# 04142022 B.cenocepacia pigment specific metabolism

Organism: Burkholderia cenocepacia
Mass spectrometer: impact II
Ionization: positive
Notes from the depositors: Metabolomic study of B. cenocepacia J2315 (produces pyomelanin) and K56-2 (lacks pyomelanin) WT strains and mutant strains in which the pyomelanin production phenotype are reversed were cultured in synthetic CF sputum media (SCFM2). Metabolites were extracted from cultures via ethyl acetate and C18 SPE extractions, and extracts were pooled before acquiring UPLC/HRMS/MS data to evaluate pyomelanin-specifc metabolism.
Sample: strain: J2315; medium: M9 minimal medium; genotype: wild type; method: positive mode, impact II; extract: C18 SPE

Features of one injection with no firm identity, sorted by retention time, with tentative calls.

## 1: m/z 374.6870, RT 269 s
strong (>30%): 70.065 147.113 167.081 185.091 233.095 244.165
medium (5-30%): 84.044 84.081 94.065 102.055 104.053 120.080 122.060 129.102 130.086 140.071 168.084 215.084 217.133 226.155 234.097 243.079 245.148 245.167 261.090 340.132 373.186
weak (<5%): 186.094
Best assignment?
By mass alone: 120.080 C8H10N+, 102.055 C4H8NO2+, 94.065 C6H8N+, 84.081 C5H10N+, 84.044 C4H6NO+, 70.065 C4H8N+. Often a marker: 120.080 (phenylalanine immonium), 84.081 (lysine or pipecolate immonium), 84.044 (glutamate or glutamine fragment); isomers are possible.

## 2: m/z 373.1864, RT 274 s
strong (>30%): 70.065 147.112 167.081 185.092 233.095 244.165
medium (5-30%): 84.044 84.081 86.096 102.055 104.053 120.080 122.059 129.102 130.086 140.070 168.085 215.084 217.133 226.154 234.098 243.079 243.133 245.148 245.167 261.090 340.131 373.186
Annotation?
By mass alone: 120.080 C8H10N+, 102.055 C4H8NO2+, 86.096 C5H12N+, 84.081 C5H10N+, 84.044 C4H6NO+, 70.065 C4H8N+. Often a marker: 120.080 (phenylalanine immonium), 84.081 (lysine or pipecolate immonium), 84.044 (glutamate or glutamine fragment); isomers are possible. Candidate ion formulas, none certain: C19H25N4O4+, score 0.14.

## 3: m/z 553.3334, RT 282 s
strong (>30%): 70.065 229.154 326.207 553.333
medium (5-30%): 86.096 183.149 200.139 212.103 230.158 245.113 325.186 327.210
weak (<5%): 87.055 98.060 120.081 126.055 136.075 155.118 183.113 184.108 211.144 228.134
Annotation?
Tentatively CCC(C)C(NC(=O)C(N)CC(N)=O)C(=O)N1CCCC1C(=O)N1CCCC1C(=O)NC(CC(C)C)C(=O)O or a related isomer (C26H44N6O7, [M+H]+). (p = 0.53).
Ranked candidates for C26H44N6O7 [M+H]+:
  CCC(C)C(NC(=O)C(N)CC(N)=O)C(=O)N1CCCC1C(=O)N1CCCC1C(=O)NC(CC(C)C)C(=O)O 30%
  CCC(C)C(NC(=O)C1CCCN1C(=O)C1CCCN1C(=O)C(NC(=O)C(N)CC(N)=O)C(C)CC)C(=O)O (in silico) 10%
  none of these 60%
Fragment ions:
  553.333 C26H45N6O7+ precursor
  326.207 C16H28N3O4+
  325.186 C15H25N4O4+
  229.154 C11H21N2O3+
  212.103 C9H14N3O3+
  200.139 C9H18N3O2+
  183.149 C10H19N2O+
  155.118 C8H15N2O+
  86.096 C5H12N+
  70.065 C4H8N+

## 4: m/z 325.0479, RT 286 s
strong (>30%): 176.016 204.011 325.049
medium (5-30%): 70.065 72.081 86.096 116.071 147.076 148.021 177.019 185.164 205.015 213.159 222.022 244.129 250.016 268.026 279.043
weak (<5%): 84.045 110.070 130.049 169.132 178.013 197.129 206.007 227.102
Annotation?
C13H13N2O6S+; most likely C13H12N2O6S as [M+H]+. No structure assigned. (p = 0.84).
Fragment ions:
  325.049 C13H13N2O6S+ precursor
  279.043 C12H11N2O4S+ (loss of CH2O2)
  268.026 C11H10NO5S+ (loss of C2H3NO)
  250.016 C11H8NO4S+ (loss of C2H5NO2)
  222.022 C10H8NO3S+
  204.011 C10H6NO2S+
  176.016 C9H6NOS+
  148.021 C8H6NS+
  70.065 C4H8N+

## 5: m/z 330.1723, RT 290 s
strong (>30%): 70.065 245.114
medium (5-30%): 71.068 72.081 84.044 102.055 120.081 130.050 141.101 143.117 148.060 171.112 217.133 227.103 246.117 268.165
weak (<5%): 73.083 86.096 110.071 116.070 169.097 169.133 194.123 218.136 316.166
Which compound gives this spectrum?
By mass alone: 130.050 C5H8NO3+, 120.081 C8H10N+, 102.055 C4H8NO2+, 84.044 C4H6NO+, 72.081 C4H10N+, 70.065 C4H8N+. Often a marker: 120.081 (phenylalanine immonium), 70.065 (proline immonium); isomers are possible.

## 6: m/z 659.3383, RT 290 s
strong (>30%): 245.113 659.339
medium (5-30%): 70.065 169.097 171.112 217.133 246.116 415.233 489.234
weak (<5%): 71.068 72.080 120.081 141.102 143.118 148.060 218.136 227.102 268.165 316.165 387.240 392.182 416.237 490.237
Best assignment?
[M+H]+ of C32H46N6O9; probably CC(NC(=O)C(N)C(C)C)C(=O)N1CCCC1C(=O)NC(Cc1ccccc1)C(=O)N1CCCC1C(=O)NC(CCC(=O)O)C(=O)O or a near isomer. Class: Carboxylic acids and derivatives. (p = 0.79).
Ranked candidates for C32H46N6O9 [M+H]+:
  CC(NC(=O)C(N)C(C)C)C(=O)N1CCCC1C(=O)NC(Cc1ccccc1)C(=O)N1CCCC1C(=O)NC(CCC(=O)O)C(=O)O 79%
  none of these 21%
Fragment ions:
  659.339 C32H47N6O9+ precursor
  268.165 C13H22N3O3+
  217.133 C13H17N2O+
  171.112 C8H15N2O2+
  169.097 C8H13N2O2+
  70.065 C4H8N+

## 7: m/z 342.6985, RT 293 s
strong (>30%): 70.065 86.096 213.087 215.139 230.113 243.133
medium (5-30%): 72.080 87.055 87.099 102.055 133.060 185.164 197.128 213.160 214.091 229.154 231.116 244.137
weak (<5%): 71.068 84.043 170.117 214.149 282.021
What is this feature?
By mass alone: 102.055 C4H8NO2+, 87.055 C3H7N2O+, 86.096 C5H12N+, 72.080 C4H10N+, 70.065 C4H8N+. Often a marker: 86.096 (leucine or isoleucine immonium), 70.065 (proline immonium); isomers are possible.

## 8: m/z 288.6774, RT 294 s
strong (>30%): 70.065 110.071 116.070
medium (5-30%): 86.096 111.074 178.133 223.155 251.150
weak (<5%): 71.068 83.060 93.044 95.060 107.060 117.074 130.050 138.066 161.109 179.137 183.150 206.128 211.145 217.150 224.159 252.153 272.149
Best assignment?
By mass alone: 86.096 C5H12N+, 70.065 C4H8N+. Often a marker: 70.065 (proline immonium); isomers are possible.

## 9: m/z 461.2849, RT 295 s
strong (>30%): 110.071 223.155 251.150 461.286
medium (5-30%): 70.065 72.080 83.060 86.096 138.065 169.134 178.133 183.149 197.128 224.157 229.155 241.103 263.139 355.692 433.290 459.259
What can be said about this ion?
By mass alone: 169.134 C9H17N2O+, 138.065 C6H8N3O+, 86.096 C5H12N+, 83.060 C4H7N2+, 72.080 C4H10N+, 70.065 C4H8N+. Often a marker: 70.065 (proline immonium); isomers are possible.

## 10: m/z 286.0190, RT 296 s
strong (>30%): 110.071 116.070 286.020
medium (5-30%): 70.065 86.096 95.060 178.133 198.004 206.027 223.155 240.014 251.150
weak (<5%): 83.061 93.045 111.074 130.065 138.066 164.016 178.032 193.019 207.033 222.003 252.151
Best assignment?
Best ion formula, uncertain: C11H12NO4S2+. This scan alone may not settle the call. Much of the strong signal is not assigned to this ion.

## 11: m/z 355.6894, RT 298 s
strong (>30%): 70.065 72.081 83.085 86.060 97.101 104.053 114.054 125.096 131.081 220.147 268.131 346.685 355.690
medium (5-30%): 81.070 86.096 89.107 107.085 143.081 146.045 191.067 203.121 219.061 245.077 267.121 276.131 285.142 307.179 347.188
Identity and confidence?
By mass alone: 114.054 C5H8NO2+, 107.085 C8H11+, 97.101 C7H13+, 89.107 C4H13N2+, 86.096 C5H12N+, 86.060 C4H8NO+, 83.085 C6H11+, 81.070 C6H9+, 72.081 C4H10N+, 70.065 C4H8N+. Often a marker: 70.065 (proline immonium); isomers are possible.

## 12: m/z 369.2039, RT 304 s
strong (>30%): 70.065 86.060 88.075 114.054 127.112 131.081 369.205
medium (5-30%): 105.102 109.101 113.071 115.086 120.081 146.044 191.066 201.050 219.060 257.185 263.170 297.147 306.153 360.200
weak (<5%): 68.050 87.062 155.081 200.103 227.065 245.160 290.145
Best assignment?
By mass alone: 120.081 C8H10N+, 115.086 C5H11N2O+, 114.054 C5H8NO2+, 113.071 C5H9N2O+, 109.101 C8H13+, 105.102 C4H13N2O+, 88.075 C4H10NO+, 86.060 C4H8NO+, 70.065 C4H8N+, 68.050 C4H6N+. Often a marker: 70.065 (proline immonium); isomers are possible.

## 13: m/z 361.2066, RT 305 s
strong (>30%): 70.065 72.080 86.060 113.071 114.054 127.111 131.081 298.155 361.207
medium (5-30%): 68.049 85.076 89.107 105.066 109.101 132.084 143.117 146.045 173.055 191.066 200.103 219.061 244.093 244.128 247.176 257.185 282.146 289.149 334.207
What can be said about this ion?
Best ion formula, uncertain: C15H29N4O6+. This spectrum alone may not be enough to confirm it. (p = 0.58).
Ranked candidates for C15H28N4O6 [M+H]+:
  Ile-Gln-Thr, CCC(C)C(N)C(=O)NC(CCC(N)=O)C(=O)NC(C(=O)O)C(C)O 13%
  Leu-Gln-Thr, CC(C)CC(N)C(=O)NC(CCC(N)=O)C(=O)NC(C(=O)O)C(C)O 4%
  none of these 83%
Fragment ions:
  361.207 C15H29N4O6+ precursor
  289.149 C11H21N4O5+ (loss of C4H8O)
  257.185 C13H25N2O3+
  247.176 C10H23N4O3+
  244.128 C10H18N3O4+
  244.093 C9H14N3O5+
  219.061 C7H11N2O6+
  200.103 C8H14N3O3+
  191.066 C6H11N2O5+
  173.055 C6H9N2O4+
  146.045 C5H8NO4+
  143.117 C7H15N2O+
  131.081 C5H11N2O2+
  127.111 C8H15O+
  114.054 C5H8NO2+
  113.071 C5H9N2O+
  109.101 C8H13+
  105.066 C3H9N2O2+
  89.107 C4H13N2+
  86.060 C4H8NO+
  85.076 C4H9N2+
  72.080 C4H10N+
  70.065 C4H8N+
  68.049 C4H6N+

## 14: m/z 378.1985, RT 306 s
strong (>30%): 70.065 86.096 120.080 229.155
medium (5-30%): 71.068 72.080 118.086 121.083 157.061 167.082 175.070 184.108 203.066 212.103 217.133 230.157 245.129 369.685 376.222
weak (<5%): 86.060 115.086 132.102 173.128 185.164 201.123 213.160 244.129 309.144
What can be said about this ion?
By mass alone: 120.080 C8H10N+, 118.086 C5H12NO2+, 86.096 C5H12N+, 72.080 C4H10N+, 70.065 C4H8N+. Often a marker: 120.080 (phenylalanine immonium), 86.096 (leucine or isoleucine immonium), 70.065 (proline immonium); isomers are possible.

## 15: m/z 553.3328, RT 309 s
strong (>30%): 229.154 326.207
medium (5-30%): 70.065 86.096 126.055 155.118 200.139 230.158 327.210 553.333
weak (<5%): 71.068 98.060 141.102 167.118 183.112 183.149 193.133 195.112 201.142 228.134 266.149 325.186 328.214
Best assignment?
Tentatively CCC(C)C(NC(=O)C(N)CC(N)=O)C(=O)N1CCCC1C(=O)N1CCCC1C(=O)NC(CC(C)C)C(=O)O or a related isomer (C26H44N6O7, [M+H]+). (p = 0.53).
Ranked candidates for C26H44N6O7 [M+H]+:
  CCC(C)C(NC(=O)C(N)CC(N)=O)C(=O)N1CCCC1C(=O)N1CCCC1C(=O)NC(CC(C)C)C(=O)O 30%
  CCC(C)C(NC(=O)C1CCCN1C(=O)C1CCCN1C(=O)C(NC(=O)C(N)CC(N)=O)C(C)CC)C(=O)O (in silico) 10%
  none of these 60%
Fragment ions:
  553.333 C26H45N6O7+ precursor
  326.207 C16H28N3O4+
  325.186 C15H25N4O4+
  229.154 C11H21N2O3+
  200.139 C9H18N3O2+
  183.112 C9H15N2O2+
  155.118 C8H15N2O+
  126.055 C6H8NO2+
  86.096 C5H12N+
  70.065 C4H8N+

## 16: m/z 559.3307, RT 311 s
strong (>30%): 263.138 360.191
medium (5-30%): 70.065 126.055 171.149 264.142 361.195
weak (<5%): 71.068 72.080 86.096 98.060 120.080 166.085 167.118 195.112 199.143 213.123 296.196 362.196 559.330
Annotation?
[M+H]+ of C29H43N5O6; probably CC(C)C(N)C(=O)NC(C(=O)N1CCCC1C(=O)N1CCCC1C(=O)NC(Cc1ccccc1)C(=O)O)C(C)C or a near isomer. Class: Polypeptides. What was isolated is the M+1 isotope of that ion. (p = 0.72)

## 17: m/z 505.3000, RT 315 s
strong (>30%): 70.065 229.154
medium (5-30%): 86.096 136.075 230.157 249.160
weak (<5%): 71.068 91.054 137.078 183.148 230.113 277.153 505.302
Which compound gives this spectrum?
Tentatively CCC(C)C(NC(=O)C1CCCN1C(=O)C(NC(=O)C(N)Cc1ccc(O)cc1)C(C)CC)C(=O)O or a related isomer (C26H40N4O6, [M+H]+). (p = 0.53).
Fragment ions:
  505.302 C26H41N4O6+ precursor
  249.160 C14H21N2O2+
  229.154 C11H21N2O3+
  136.075 C8H10NO+
  86.096 C5H12N+
  70.065 C4H8N+

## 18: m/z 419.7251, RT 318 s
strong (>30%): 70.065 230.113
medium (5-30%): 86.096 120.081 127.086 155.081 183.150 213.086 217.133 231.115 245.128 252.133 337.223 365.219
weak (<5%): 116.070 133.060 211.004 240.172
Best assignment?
By mass alone: 120.081 C8H10N+, 86.096 C5H12N+, 70.065 C4H8N+. Often a marker: 70.065 (proline immonium); isomers are possible.

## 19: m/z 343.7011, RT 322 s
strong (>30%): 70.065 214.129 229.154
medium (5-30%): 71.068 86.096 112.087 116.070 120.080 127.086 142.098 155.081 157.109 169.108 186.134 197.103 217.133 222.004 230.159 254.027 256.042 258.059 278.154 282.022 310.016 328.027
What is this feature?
By mass alone: 120.080 C8H10N+, 116.070 C5H10NO2+, 86.096 C5H12N+, 70.065 C4H8N+. Often a marker: 70.065 (proline immonium); isomers are possible.
